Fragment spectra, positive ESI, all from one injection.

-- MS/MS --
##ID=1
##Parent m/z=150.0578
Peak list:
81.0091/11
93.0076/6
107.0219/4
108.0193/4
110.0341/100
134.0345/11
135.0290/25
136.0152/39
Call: Ion formula probably C5H12NO2S+. Much of the strong signal is not assigned to this ion. RT 0.3 min.

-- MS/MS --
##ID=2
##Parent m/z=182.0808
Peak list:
84.0794/10
91.0538/34 C7H7+ loss of C2H5NO3
95.0479/12 C6H7O+ loss of C3H5NO2
97.9697/11
107.0505/9
119.0483/17 C8H7O+ loss of CH5NO2
123.0429/18 C7H7O2+ loss of C2H5NO
136.0759/14 C8H10NO+ loss of CH2O2
138.0543/12 C7H8NO2+ loss of C2H4O
148.0379/100 C8H6NO2+ loss of CH6O
150.0551/10 C8H8NO2+ loss of CH4O
155.0572/11 C7H9NO3+•
166.0503/10 C8H8NO3+ loss of CH4
167.0417/9
Call: Tentatively Tyrosine, NC(Cc1ccc(O)cc1)C(=O)O (C9H11NO3, [M+H]+). (p = 0.70). RT 0.4 min.
Ranked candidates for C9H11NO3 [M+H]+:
70% Tyrosine, NC(Cc1ccc(O)cc1)C(=O)O
30% other

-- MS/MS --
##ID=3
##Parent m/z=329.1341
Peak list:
108.0447/15 C6H6NO+
160.0741/24
178.0849/76 C10H12NO2+ loss of C4H9NO5
196.0956/100 C10H14NO3+ loss of C4H7NO4
204.1034/17
206.0797/31 C11H12NO3+ loss of C3H9NO4
222.0775/17
224.0917/61 C11H14NO4+ loss of C3H7NO3
233.0915/27 C12H13N2O3+ loss of C2H8O4
240.0863/23 C11H14NO5+ loss of C3H7NO2
247.1069/39 C13H15N2O3+ loss of CH6O4
265.1180/24 C13H17N2O4+ loss of CH2O2 + H2O
293.1132/40 C14H17N2O5+ loss of 2 H2O
311.1236/69 C14H19N2O6+ loss of H2O
Call: Ion C14H21N2O7+, likely [M+H]+ of C14H20N2O7; structure open. (p = 0.90). RT 0.5 min.

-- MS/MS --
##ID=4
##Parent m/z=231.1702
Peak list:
69.0702/14 C5H9+ loss of C6H14N2O3
70.0663/9
84.0813/8 C5H10N+ loss of C6H13NO3
86.0961/100 C5H12N+ loss of C6H11NO3
116.0715/8
119.0493/8 C8H7O+ loss of C3H16N2O2
147.0434/6
148.1127/7
166.1210/30
184.1326/52 C10H18NO2+ loss of CH5NO
185.1387/8
186.1382/6
213.0536/6
214.0641/6
Call: Ion C11H23N2O3+, likely [M+H]+ of C11H22N2O3; structure open. This scan alone may not settle the call. (p = 0.75). RT 0.7 min.

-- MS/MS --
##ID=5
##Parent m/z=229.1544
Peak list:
70.0658/18 C4H8N+ loss of C7H13NO3
72.0809/15 C4H10N+ loss of C7H11NO3
84.0439/10 C4H6NO+ loss of C7H15NO2
84.0803/12 C5H10N+ loss of C6H11NO3
86.0972/43
116.0695/67 C5H10NO2+ loss of C6H11NO
122.0964/7 C8H12N+ loss of C3H9NO3
166.1218/68 C10H16NO+ loss of CH5NO2
167.1264/14
175.0381/12
184.1320/100 C10H18NO2+ loss of CH3NO
185.1360/18
213.0547/8
214.0634/12
Call: Ion C11H21N2O3+, likely [M+H]+ of C11H20N2O3; structure open. Likely class: Carboxylic acids and derivatives. (p = 0.85). RT 0.8 min.

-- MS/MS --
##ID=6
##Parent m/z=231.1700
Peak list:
70.0667/5
72.0811/17 C4H10N+ loss of C7H13NO3
73.0836/3
86.0964/52 C5H12N+ loss of C6H11NO3
116.0702/15 C5H10NO2+ loss of C6H13NO
138.1270/5 C9H16N+ loss of C2H7NO3
166.1219/58 C10H16NO+ loss of CH7NO2
167.1260/8
184.1329/100 C10H18NO2+ loss of CH5NO
185.1368/15
213.0568/5
229.0875/4
Call: Ion C11H23N2O3+, likely [M+H]+ of C11H22N2O3; structure open. This scan alone may not settle the call. (p = 0.75). RT 0.8 min.

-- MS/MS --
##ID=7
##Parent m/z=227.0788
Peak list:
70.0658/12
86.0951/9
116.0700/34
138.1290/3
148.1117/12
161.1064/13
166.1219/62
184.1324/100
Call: Composition C11H12N2NaO2+; not identified further. This ion alone may not settle the call. Much of the strong signal is not assigned to this ion. RT 0.9 min.

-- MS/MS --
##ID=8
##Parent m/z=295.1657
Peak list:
84.0438/7 C4H6NO+
91.0541/14 C7H7+
103.0539/17 C8H7+ loss of C7H16N2O4
108.0504/4
119.0482/15 C8H7O+ loss of C7H16N2O3
120.0806/31 C8H10N+ loss of C7H13NO4
129.1041/8
136.0751/100 C8H10NO+ loss of C7H13NO3
166.0491/5 C8H8NO3+ loss of C7H15NO
186.0880/8
Call: [M+H]+ of C15H22N2O4; probably H-Tyr-Leu-OH, CC(C)CC(NC(=O)C(N)Cc1ccc(O)cc1)C(=O)O or a near isomer. Likely class: Carboxylic acids and derivatives. (p = 0.82). RT 1.3 min.
Ranked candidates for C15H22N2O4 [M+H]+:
14% H-Tyr-Ile-OH, CCC(C)C(NC(=O)C(N)Cc1ccc(O)cc1)C(=O)O
13% H-Tyr-Leu-OH, CC(C)CC(NC(=O)C(N)Cc1ccc(O)cc1)C(=O)O
73% other

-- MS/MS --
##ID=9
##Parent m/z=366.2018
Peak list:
72.0836/3
86.0955/9 C5H12N+
102.0535/4
120.0781/6
128.1054/4
129.1017/8 C6H13N2O+
130.0873/4
136.0750/100 C8H10NO+
137.0755/5
143.1176/7 C7H15N2O+
173.1272/17 C8H17N2O2+ loss of C10H11NO3
204.1369/5 C13H18NO+ loss of C5H10N2O4
207.1121/10 C11H15N2O2+ loss of C7H13NO3
208.1132/3
Call: Ion C18H28N3O5+, likely [M+H]+ of C18H27N3O5; structure open. (p = 0.98). RT 2.7 min.
Ranked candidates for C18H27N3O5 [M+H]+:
5% Ala-Tyr-Leu, CC(C)CC(NC(=O)C(Cc1ccc(O)cc1)NC(=O)C(C)N)C(=O)O
4% Ala-Tyr-Ile, CCC(C)C(NC(=O)C(Cc1ccc(O)cc1)NC(=O)C(C)N)C(=O)O
4% Tyr-Ala-Leu, CC(C)CC(NC(=O)C(C)NC(=O)C(N)Cc1ccc(O)cc1)C(=O)O
87% other

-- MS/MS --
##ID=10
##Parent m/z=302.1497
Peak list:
70.0664/6
114.0550/8 C5H8NO2+ loss of C11H12N2O
116.0687/6
117.0554/5
125.0693/7
130.0640/12 C9H8N+ loss of C7H12N2O3
132.0800/32 C9H10N+ loss of C7H10N2O3
142.0636/15
143.1165/5 C7H15N2O+ loss of C9H5NO2
144.0805/7 C10H10N+ loss of C6H10N2O3
159.0916/100 C10H11N2+ loss of C6H9NO3
160.0938/5
170.0594/13 C11H8NO+ loss of C5H12N2O2
285.1202/5
Call: [M+H]+ of C16H19N3O3; probably trp-pro, NC(Cc1c[nH]c2ccccc12)C(=O)N1CCCC1C(=O)O or a near isomer. Likely class: Carboxylic acids and derivatives. (p = 0.84). RT 2.7 min.
Ranked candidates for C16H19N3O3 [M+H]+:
84% trp-pro, NC(Cc1c[nH]c2ccccc12)C(=O)N1CCCC1C(=O)O
16% other

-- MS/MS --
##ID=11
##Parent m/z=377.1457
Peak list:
120.0793/22
129.1011/11 C6H13N2O+
130.0860/7 C6H12NO2+
136.0757/7 C8H10NO+
166.0862/7 C9H12NO2+
172.0867/16 C10H10N3+
187.1081/13 C8H15N2O3+ loss of C9H6N2O3
200.0846/17
216.0780/16 C13H12O3+•
235.1076/8 C12H15N2O3+ loss of C5H6N2O3
243.0865/100
244.0954/8 C14H14NO3+ loss of C3H7N3O3
359.1327/12 C17H19N4O5+ loss of H2O
377.1436/40 C17H21N4O6+ (precursor)
Call: Likely Riboflavin, Cc1cc2nc3c(=O)[nH]c(=O)nc-3n(CC(O)C(O)C(O)CO)c2cc1C (C17H20N4O6, [M+H]+). Likely class: Pteridines and derivatives. (p = 0.90). RT 2.8 min.
Ranked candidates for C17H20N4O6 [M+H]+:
90% Riboflavin, Cc1cc2nc3c(=O)[nH]c(=O)nc-3n(CC(O)C(O)C(O)CO)c2cc1C
10% other

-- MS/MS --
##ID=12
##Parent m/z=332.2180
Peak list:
69.0700/4 C5H9+
86.0958/41 C5H12N+
87.0564/5
110.0708/11 C5H8N3+
120.0832/4
128.1066/23 C7H14NO+
129.1016/4
173.1276/100 C8H17N2O2+ loss of C7H13NO3
174.1316/11
201.1245/3
223.1534/3
Call: [M+H]+ of C15H29N3O5; a weak lead is Ser-Ile-Leu, CCC(C)C(NC(=O)C(N)CO)C(=O)NC(CC(C)C)C(=O)O or something close to it. Likely class: Carboxylic acids and derivatives. (p = 0.51). RT 2.9 min.
Ranked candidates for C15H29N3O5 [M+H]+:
16% Ser-Ile-Ile, CCC(C)C(NC(=O)C(NC(=O)C(N)CO)C(C)CC)C(=O)O
10% Ser-Ile-Leu, CCC(C)C(NC(=O)C(N)CO)C(=O)NC(CC(C)C)C(=O)O
4% Ser-Leu-Leu, CC(C)CC(NC(=O)C(CC(C)C)NC(=O)C(N)CO)C(=O)O
4% Ser-Leu-Ile, CCC(C)C(NC(=O)C(CC(C)C)NC(=O)C(N)CO)C(=O)O
66% other

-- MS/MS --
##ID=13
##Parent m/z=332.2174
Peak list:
84.0821/7
86.0965/35 C5H12N+
87.0547/9 C3H7N2O+
103.0520/4
110.0659/7
120.0814/8
128.1063/16 C7H14NO+
129.1015/9 C6H13N2O+
132.1024/5 C6H14NO2+
140.0677/3
173.1279/100 C8H17N2O2+ loss of C7H13NO3
174.1324/11
201.1202/6
228.1587/3
Call: [M+H]+ of C15H29N3O5; a weak lead is Ser-Ile-Leu, CCC(C)C(NC(=O)C(N)CO)C(=O)NC(CC(C)C)C(=O)O or something close to it. (p = 0.51). RT 3.0 min.
Ranked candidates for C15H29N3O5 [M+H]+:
16% Ser-Ile-Ile, CCC(C)C(NC(=O)C(NC(=O)C(N)CO)C(C)CC)C(=O)O
10% Ser-Ile-Leu, CCC(C)C(NC(=O)C(N)CO)C(=O)NC(CC(C)C)C(=O)O
4% Ser-Leu-Leu, CC(C)CC(NC(=O)C(CC(C)C)NC(=O)C(N)CO)C(=O)O
4% Ser-Leu-Ile, CCC(C)C(NC(=O)C(CC(C)C)NC(=O)C(N)CO)C(=O)O
66% other

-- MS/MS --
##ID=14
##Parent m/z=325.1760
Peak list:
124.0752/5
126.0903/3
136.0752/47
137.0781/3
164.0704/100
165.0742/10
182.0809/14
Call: Ion formula probably C19H26NaO3+. This ion alone may not settle the call. Much of the strong signal is not assigned to this ion. RT 3.1 min.

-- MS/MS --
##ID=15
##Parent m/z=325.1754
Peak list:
83.0848/26 C6H11+
108.0799/4
120.0823/4
126.0907/67 C7H12NO+ loss of C9H13NO4
127.0950/3
136.0750/100 C8H10NO+ loss of C8H15NO4
137.0584/21 C8H9O2+ loss of C8H16N2O3
164.0700/26 C9H10NO2+ loss of C7H15NO3
165.0556/21
166.0592/4
182.0807/42 C9H12NO3+ loss of C7H13NO2
183.0634/4
200.0909/6 C9H14NO4+ loss of C7H11NO
290.1346/3
Call: Ion formula probably C16H25N2O5+. (p = 0.58). RT 3.2 min.

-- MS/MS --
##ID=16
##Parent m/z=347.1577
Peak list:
84.0808/4 C5H10N+
130.0638/5 C9H8N+
140.1047/5 C6H15NNaO+
148.0730/15 C7H11NNaO+ loss of C9H13NO4
204.0627/59 C9H11NNaO3+ loss of C7H13NO2
205.0617/5
220.0287/7
222.0413/4
329.1447/4 C16H22N2NaO4+ loss of H2O
330.1507/5
347.1560/100 C16H24N2NaO5+ (precursor)
Call: Ion formula probably C16H24N2NaO5+. (p = 0.59). RT 3.4 min.

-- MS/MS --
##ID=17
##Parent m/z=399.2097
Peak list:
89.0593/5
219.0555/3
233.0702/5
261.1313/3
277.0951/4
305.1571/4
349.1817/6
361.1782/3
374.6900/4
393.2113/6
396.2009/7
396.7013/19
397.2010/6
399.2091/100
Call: Small ions: 89.0593 C4H9O2+. Often a marker: 89.0593 (polyethylene glycol unit); isomers are possible. RT 3.5 min.

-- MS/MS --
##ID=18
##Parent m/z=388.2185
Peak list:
89.0599/93 C4H9O2+
101.0602/17 C5H9O2+
133.0860/71 C6H13O3+
159.0913/35 C10H11N2+
177.1108/41 C8H17O4+
205.1319/20 C12H17N2O+ loss of C4H13N3O5
217.1026/21
261.1285/52
305.1584/71 C15H21N4O3+ loss of CH9NO3
306.1575/20
317.1565/50 C13H23N3O6+•
331.1734/23 C14H25N3O6+•
349.1836/100
361.1847/94
Call: Ion formula probably C16H30N5O6+. The call may need more than this one scan. (p = 0.56). RT 3.5 min.

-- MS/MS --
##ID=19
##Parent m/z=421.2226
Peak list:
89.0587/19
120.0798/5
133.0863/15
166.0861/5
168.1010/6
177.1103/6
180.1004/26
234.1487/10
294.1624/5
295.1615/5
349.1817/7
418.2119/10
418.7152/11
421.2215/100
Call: Small ions: 133.0863 C6H13O3+, 120.0798 C8H10N+, 89.0587 C4H9O2+. Often a marker: 133.0863 (polyethylene glycol unit), 120.0798 (phenylalanine immonium), 89.0587 (polyethylene glycol unit); isomers are possible. RT 3.6 min.

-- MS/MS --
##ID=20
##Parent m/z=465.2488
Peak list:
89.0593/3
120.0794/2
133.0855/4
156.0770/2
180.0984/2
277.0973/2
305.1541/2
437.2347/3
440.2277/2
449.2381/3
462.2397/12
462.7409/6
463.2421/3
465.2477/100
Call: Small ions: 89.0593 C4H9O2+. Often a marker: 89.0593 (polyethylene glycol unit); isomers are possible. RT 3.7 min.

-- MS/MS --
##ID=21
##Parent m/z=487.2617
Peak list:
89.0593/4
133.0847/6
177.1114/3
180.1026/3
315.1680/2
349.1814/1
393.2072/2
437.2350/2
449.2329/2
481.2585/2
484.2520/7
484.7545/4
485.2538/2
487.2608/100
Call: Small ions: 89.0593 C4H9O2+. Often a marker: 89.0593 (polyethylene glycol unit); isomers are possible. RT 3.7 min.

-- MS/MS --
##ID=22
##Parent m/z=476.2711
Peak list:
89.0595/9 C4H9O2+
120.0806/5 C8H10N+
133.0853/13 C6H13O3+
136.0743/6 C8H10NO+
164.0694/7 C9H10NO2+
166.0858/8 C9H12NO2+
168.1012/8 C9H14NO2+
177.1130/6 C9H13N4+
180.1008/100
181.1031/13
232.0977/6
393.2097/11
405.2077/8
437.2337/12
Call: Ion formula probably C20H38N5O8+. The call may need more than this one scan. (p = 0.64). RT 3.7 min.

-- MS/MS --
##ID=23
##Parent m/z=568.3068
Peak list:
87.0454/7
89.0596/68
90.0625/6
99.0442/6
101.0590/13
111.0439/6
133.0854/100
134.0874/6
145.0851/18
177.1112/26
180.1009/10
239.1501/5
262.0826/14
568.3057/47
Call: Small ions: 111.0439 C6H7O2+, 99.0442 C5H7O2+, 89.0596 C4H9O2+. Often a marker: 89.0596 (polyethylene glycol unit); isomers are possible. RT 3.8 min.

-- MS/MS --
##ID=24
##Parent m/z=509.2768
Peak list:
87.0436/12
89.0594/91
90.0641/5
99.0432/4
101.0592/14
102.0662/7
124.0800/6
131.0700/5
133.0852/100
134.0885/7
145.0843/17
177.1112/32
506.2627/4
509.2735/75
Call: Small ions: 89.0594 C4H9O2+, 87.0436 C4H7O2+. Often a marker: 89.0594 (polyethylene glycol unit); isomers are possible. RT 3.8 min.

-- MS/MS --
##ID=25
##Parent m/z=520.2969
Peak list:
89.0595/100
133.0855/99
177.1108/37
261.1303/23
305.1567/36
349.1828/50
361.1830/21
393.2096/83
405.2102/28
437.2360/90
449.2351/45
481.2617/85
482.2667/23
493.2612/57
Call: Small ions: 89.0595 C4H9O2+. Often a marker: 89.0595 (polyethylene glycol unit); isomers are possible. RT 3.8 min.

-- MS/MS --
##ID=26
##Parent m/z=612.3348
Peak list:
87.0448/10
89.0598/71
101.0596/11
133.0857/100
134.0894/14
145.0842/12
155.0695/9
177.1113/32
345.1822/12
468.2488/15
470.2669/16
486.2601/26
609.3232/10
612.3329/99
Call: Small ions: 133.0857 C6H13O3+, 101.0596 C5H9O2+, 89.0598 C4H9O2+. Often a marker: 133.0857 (polyethylene glycol unit), 89.0598 (polyethylene glycol unit); isomers are possible. RT 3.8 min.

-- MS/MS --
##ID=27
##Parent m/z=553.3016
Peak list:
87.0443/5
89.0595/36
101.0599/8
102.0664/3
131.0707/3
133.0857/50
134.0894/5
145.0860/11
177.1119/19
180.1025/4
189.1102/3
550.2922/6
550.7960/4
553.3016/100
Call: Small ions: 145.0860 C7H13O3+, 133.0857 C6H13O3+, 131.0707 C6H11O3+, 101.0599 C5H9O2+, 89.0595 C4H9O2+, 87.0443 C4H7O2+. Often a marker: 133.0857 (polyethylene glycol unit), 89.0595 (polyethylene glycol unit); isomers are possible. RT 3.9 min.

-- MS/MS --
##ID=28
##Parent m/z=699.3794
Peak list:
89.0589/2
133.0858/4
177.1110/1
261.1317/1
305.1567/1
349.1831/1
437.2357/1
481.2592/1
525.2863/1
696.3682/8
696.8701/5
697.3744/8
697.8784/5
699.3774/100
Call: Small ions: 133.0858 C6H13O3+, 89.0589 C4H9O2+. Often a marker: 133.0858 (polyethylene glycol unit), 89.0589 (polyethylene glycol unit); isomers are possible. RT 3.9 min.

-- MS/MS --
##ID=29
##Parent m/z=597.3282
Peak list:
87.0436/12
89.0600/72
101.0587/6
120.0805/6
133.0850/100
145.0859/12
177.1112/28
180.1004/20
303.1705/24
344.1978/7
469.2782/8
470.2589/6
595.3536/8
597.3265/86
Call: Small ions: 145.0859 C7H13O3+, 120.0805 C8H10N+, 89.0600 C4H9O2+, 87.0436 C4H7O2+. Often a marker: 89.0600 (polyethylene glycol unit); isomers are possible. RT 4.0 min.

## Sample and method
Species: Homo sapiens
MS platform: maXis
Preparation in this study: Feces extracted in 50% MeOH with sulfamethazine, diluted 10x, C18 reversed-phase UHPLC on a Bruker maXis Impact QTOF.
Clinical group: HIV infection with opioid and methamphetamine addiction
Extract: 50% methanol
Material: feces
Method: C18 RP-UHPLC, Bruker maXis Impact
Treatment: no buffer
Study: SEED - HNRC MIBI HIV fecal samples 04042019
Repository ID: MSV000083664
